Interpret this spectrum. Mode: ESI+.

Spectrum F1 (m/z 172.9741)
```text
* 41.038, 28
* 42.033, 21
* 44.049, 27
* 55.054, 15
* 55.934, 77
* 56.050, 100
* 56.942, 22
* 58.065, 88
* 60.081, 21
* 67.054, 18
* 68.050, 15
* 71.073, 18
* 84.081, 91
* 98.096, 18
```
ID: Likely inorganic or metal-containing ion. This scan alone may not settle the call. Confidence 0.78. Observed at 0.9 min.

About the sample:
Source: Penicillium atrosanguineum
Acquired on: 6545 Q-TOF LC/MS
Preparation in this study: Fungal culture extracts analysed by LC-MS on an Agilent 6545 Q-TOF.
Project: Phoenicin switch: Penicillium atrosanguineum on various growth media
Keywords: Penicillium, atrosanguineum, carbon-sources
